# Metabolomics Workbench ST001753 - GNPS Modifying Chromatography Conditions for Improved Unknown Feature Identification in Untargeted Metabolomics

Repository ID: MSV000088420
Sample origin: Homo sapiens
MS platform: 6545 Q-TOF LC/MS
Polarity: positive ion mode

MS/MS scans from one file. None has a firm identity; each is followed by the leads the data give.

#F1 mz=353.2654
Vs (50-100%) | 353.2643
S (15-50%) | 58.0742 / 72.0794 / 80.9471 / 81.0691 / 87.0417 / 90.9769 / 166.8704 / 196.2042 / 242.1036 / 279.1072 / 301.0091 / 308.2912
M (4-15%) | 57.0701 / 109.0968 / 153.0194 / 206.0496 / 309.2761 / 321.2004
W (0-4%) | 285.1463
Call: Mass differences fit CO2 to 309.2761. Small ions: 81.0691 C6H9+, 57.0701 C4H9+.

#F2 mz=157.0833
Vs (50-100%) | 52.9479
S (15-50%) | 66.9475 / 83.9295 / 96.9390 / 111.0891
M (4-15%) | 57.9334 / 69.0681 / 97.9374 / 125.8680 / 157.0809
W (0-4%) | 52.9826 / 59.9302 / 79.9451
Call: Reads as inorganic or metal-containing ion.

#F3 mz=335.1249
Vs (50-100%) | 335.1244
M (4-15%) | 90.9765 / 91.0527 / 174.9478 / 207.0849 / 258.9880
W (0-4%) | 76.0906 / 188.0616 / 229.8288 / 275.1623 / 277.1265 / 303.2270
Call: Best ion formula, uncertain: C19H20NaO4+.

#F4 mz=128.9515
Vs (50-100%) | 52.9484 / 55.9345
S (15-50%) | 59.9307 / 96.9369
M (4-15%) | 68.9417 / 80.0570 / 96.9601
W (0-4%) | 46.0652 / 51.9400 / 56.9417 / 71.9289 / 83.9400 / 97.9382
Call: Reads as inorganic or metal-containing ion.

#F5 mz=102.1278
Vs (50-100%) | 46.0656 [C2H8N+ (C4H8 lost)] / 58.0653 [C3H8N+ (C3H8 lost)] / 74.0963 [C4H12N+ (C2H4 lost)] / 102.1279 [C6H16N+ (precursor)]
S (15-50%) | 72.0805 [C4H10N+ (C2H6 lost)]
M (4-15%) | 44.0499 [C2H6N+ (C4H10 lost)] / 46.0292 / 57.0694 [C4H9+ (C2H7N lost)] / 57.9349
W (0-4%) | 41.0380 / 56.0503 / 83.9278
Call: Likely Triethylamine, CCN(CC)CC (C6H15N, [M+H]+). Class: Organonitrogen compounds.
Ranked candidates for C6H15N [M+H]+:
- Triethylamine, CCN(CC)CC 0.80
- none of these 0.20

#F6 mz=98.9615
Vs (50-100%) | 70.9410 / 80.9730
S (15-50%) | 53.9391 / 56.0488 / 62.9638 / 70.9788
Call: Reads as inorganic or metal-containing ion.

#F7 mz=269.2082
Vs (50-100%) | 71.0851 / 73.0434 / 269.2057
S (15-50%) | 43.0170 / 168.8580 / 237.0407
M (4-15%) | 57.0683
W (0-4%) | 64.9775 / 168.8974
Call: Small ions: 71.0851 C5H11+, 43.0170 C2H3O+.

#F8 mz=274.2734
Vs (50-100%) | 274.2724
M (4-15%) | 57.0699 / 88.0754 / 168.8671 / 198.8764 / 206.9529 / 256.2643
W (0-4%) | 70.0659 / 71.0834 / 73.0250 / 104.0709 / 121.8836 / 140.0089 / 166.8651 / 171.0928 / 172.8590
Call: Composition C16H36NO2+; not identified further.
